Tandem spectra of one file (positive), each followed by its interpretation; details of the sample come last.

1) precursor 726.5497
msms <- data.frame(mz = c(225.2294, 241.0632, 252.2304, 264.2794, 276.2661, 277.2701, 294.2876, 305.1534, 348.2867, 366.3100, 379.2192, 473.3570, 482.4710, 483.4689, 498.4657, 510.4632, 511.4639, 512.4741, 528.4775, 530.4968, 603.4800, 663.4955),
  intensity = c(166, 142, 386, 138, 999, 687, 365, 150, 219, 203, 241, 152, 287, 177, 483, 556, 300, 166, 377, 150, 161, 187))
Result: Composition C41H76NO9+; not identified further. This scan alone may not settle the call. Retention time: 571 s.

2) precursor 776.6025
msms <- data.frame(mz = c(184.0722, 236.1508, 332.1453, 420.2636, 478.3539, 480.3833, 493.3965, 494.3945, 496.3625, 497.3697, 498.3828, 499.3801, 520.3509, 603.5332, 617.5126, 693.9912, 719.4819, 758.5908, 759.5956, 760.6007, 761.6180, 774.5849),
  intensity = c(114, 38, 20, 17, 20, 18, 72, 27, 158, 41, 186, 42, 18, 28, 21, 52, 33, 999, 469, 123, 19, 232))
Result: Losses from the precursor: H2O to 758.5908. Assigned ions: 758.5908 C46H80NO7+, 499.3801 C32H51O4+, 496.3625 C28H50NO6+. Likely formula C46H81NO8 ([M+H]+, ion C46H82NO8+). Retention time: 573 s.

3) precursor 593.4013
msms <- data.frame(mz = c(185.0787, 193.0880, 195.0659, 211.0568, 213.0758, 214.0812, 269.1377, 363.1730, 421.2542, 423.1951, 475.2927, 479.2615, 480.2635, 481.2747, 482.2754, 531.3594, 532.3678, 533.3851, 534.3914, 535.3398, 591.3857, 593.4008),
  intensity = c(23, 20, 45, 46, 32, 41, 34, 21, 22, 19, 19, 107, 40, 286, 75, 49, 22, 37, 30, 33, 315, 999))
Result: Assigned ions: 481.2747 C24H42NaO8+, 479.2615 C24H40NaO8+, 211.0568 C8H12NaO5+, 195.0659 C10H11O4+. Best ion formula, uncertain: C32H58NaO8+. Retention time: 574 s.
Ranked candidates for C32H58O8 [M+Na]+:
tris(2-ethylhexyl) 2-acetyloxypropane-1,2,3-tricarboxylate, CCCCC(CC)COC(=O)CC(CC(=O)OCC(CC)CCCC)(OC(C)=O)C(=O)OCC(CC)CCCC 0.45
not listed 0.55

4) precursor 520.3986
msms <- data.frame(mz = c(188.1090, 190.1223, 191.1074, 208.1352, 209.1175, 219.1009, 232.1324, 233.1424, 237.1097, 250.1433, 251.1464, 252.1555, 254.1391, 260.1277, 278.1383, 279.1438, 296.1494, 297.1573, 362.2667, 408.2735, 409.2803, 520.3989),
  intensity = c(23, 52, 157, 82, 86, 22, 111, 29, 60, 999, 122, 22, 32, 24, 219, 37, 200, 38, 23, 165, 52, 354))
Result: Best ion formula, uncertain: C31H54NO5+. This scan alone may not settle the call. Retention time: 577 s.

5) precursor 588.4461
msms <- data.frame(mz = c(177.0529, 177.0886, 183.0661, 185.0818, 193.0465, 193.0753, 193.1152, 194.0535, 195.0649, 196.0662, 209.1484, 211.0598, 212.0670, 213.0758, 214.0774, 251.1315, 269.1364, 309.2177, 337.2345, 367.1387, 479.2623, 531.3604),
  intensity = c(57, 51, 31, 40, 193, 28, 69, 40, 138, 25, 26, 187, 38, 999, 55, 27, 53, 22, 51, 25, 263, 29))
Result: Likely formula C32H58O8 ([M+NH4]+, ion C32H62NO8+). Another ion of the same compound would help confirm this. Retention time: 577 s.

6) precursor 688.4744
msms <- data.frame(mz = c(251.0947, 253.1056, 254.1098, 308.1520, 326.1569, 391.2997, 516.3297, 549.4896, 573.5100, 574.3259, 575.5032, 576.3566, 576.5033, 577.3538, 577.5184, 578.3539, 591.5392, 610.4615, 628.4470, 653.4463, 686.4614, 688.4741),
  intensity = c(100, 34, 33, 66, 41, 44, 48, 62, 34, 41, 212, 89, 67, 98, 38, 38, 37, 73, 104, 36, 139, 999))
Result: Best ion formula, uncertain: C38H67NNaO8+. This scan alone may not settle the call. Retention time: 579 s.

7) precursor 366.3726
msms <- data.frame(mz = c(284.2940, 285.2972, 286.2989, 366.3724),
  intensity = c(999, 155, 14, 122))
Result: Tentatively N-cyclohexyloctadecanamide, CCCCCCCCCCCCCCCCCC(=O)NC1CCCCC1 or a related isomer (C24H47NO, [M+H]+). Retention time: 579 s.
Ranked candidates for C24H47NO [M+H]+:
N-cyclohexyloctadecanamide, CCCCCCCCCCCCCCCCCC(=O)NC1CCCCC1 0.66
not listed 0.34

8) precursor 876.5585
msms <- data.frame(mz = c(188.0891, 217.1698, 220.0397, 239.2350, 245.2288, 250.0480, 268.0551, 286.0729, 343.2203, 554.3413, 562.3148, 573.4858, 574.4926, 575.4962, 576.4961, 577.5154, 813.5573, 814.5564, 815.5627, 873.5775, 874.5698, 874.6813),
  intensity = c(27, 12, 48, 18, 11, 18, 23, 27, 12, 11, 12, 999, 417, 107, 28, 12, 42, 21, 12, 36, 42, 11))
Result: Best ion formula, uncertain: C45H83NO13P+. This scan alone may not settle the call. Retention time: 582 s.

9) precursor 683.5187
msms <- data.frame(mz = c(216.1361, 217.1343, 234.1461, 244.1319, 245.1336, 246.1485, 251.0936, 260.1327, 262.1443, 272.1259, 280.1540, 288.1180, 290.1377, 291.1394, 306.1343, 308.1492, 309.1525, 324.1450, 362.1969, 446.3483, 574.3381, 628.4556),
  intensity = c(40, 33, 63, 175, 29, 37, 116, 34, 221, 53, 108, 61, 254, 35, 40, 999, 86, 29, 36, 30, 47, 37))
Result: Best ion formula, uncertain: C38H71N2O8+. Another ion of the same compound would help confirm this. Retention time: 583 s.

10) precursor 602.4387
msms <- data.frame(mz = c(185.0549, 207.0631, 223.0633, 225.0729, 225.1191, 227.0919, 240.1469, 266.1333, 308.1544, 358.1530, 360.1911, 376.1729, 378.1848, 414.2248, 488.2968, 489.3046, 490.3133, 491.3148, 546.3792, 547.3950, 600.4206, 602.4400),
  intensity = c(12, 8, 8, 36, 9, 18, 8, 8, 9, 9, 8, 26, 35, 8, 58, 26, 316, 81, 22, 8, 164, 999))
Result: Best ion formula, uncertain: C34H61NNaO6+. This scan alone may not settle the call. Retention time: 585 s.

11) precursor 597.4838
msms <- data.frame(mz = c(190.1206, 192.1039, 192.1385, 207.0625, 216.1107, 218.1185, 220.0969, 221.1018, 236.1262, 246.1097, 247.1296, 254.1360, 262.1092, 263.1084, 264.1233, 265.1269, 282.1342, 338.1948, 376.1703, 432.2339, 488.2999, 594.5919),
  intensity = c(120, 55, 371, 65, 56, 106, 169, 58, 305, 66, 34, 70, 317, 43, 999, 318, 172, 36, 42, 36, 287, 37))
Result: Best ion formula, uncertain: C34H65N2O6+. Another ion of the same compound would help confirm this. Retention time: 586 s.

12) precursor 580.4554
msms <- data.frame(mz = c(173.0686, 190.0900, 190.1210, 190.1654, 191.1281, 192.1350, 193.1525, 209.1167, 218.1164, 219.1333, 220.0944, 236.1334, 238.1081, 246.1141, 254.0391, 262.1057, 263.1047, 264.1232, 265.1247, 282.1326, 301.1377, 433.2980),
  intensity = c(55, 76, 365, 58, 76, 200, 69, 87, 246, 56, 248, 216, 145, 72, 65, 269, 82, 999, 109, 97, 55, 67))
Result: Best ion formula, uncertain: C34H62NO6+. Another ion of the same compound would help confirm this. Retention time: 586 s.

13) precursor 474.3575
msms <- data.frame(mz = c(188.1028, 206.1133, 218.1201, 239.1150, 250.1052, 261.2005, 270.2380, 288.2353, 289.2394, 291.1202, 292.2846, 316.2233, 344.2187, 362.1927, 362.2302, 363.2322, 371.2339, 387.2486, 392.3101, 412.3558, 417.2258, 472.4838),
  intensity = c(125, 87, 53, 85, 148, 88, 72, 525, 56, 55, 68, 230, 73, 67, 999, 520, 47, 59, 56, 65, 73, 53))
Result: Best ion formula, uncertain: C29H48NO4+. This scan alone may not settle the call. Some main peaks are unassigned, so the spectrum may be mixed. Retention time: 586 s.

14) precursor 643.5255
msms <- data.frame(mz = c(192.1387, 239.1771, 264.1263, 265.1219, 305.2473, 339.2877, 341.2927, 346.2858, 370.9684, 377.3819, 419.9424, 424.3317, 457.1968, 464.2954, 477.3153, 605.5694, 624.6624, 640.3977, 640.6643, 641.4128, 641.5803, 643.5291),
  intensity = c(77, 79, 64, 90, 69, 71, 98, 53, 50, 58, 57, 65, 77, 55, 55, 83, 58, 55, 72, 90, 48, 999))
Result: Best ion formula, uncertain: C41H71O5+. This scan alone may not settle the call. Retention time: 587 s.

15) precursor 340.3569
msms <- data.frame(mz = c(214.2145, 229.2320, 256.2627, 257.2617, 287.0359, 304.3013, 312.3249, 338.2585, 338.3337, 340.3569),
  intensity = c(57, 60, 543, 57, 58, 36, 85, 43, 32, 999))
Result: Losses from the precursor: C2H4 to 312.3249. Likely formula C22H45NO ([M+H]+, ion C22H46NO+). This scan alone may not settle the call. Retention time: 589 s.
Ranked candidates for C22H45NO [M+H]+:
N-hexylhexadecanamide, CCCCCCCCCCCCCCCC(=O)NCCCCCC 0.43
not listed 0.57

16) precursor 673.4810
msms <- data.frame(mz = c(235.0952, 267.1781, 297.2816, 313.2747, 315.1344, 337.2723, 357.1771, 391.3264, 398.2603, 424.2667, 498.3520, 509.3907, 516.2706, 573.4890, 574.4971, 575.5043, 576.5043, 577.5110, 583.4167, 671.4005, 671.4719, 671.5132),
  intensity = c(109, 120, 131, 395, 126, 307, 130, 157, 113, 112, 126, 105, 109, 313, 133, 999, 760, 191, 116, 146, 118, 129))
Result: Losses from the precursor: H3PO4 to 575.5043. Peaks explained: 575.5043 C37H67O4+, 573.4890 C37H65O4+, 313.2747 C19H37O3+. Likely formula C37H69O8P ([M+H]+, ion C37H70O8P+). Retention time: 589 s.

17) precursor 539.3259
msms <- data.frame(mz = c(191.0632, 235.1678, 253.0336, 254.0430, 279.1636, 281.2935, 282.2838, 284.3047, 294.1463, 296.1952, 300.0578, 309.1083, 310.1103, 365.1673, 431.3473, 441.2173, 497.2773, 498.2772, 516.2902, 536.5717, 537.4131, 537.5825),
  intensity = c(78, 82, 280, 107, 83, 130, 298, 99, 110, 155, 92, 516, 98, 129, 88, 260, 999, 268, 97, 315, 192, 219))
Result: Losses from the precursor: C3H6 to 497.2773. Composition C31H49NaO4P+; not identified further. Another ion of the same compound would help confirm this. Retention time: 590 s.

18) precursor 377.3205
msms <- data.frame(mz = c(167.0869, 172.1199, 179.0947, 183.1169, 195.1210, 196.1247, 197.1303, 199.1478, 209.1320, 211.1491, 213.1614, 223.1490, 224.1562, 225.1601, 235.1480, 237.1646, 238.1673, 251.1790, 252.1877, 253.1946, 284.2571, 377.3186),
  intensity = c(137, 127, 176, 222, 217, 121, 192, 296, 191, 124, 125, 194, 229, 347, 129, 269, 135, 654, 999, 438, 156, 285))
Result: Best ion formula, uncertain: C28H41+. Retention time: 591 s.
Ranked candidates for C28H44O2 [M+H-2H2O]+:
CC(C)C(C)C=CC(C)C1CCC2C3=C(C(O)CC21C)C1(C)CCC(O)CC1=CC3 0.09
5,6-Epoxyergosterol, CC(C)C(C)C=CC(C)C1CCC2C3=CC4OC45CC(O)CCC5(C)C3CCC21C 0.08
not listed 0.83

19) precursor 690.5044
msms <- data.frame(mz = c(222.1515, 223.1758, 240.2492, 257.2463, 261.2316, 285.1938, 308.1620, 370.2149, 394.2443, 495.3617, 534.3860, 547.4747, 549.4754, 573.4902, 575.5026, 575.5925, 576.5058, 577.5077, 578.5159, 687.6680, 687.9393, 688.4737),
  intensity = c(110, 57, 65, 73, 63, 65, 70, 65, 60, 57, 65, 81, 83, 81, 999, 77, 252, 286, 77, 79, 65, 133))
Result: Best ion formula, uncertain: C37H73NO8P+. Retention time: 592 s.

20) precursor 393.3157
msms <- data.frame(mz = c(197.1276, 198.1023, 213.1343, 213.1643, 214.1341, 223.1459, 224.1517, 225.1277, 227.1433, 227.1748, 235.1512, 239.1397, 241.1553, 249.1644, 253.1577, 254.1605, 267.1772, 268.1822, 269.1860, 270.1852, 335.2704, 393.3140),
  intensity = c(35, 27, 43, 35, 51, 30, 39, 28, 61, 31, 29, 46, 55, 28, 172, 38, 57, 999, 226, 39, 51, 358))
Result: Likely formula C28H40O ([M+H]+, ion C28H41O+). This scan alone may not settle the call. Retention time: 592 s.
Ranked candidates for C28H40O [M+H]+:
Ergosta-4,6,8(14),22-tetraen-3-one, CC(C)C(C)C=CC(C)C1CCC2=C3C=CC4=CC(=O)CCC4(C)C3CCC21C 0.22
C=C(C=CC(C)C1CCC2C3=CC=C4CCCCC4(C)C3CCC21C)C(C)C=O 0.05
CC(C)C(C)C=CC(C)C1C=CC2C3=C(CCC21C)C1(C)CCC(=O)CC1=CC3 (in silico) 0.03
not listed 0.70

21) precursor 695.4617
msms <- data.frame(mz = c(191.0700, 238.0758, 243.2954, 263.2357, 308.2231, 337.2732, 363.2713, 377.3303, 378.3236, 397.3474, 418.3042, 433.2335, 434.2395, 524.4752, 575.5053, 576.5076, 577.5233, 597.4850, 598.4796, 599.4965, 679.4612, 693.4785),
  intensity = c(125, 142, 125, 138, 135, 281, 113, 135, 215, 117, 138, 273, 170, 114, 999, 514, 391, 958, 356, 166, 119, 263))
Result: Losses from the precursor: H3PO4 to 597.4850. Best ion formula, uncertain: C37H69NaO8P+. Likely class: Glycerophospholipids. Retention time: 594 s.

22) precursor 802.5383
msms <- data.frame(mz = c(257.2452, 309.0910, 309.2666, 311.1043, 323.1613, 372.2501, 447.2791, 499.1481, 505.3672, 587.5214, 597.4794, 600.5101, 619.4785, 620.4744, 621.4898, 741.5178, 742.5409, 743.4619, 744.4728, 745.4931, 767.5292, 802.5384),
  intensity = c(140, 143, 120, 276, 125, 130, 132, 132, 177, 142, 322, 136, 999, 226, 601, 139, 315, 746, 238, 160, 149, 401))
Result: Best ion formula, uncertain: C44H78NNaO8P+. This scan alone may not settle the call. Retention time: 595 s.

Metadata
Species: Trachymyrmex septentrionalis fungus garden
Instrument: maXis
Study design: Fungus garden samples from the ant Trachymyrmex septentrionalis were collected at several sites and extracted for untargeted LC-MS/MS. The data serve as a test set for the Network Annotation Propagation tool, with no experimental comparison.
Extract: dichloromethane/methanol
Method: C18 reversed phase, ESI, maXis Q-TOF
Material: fungus garden
Study: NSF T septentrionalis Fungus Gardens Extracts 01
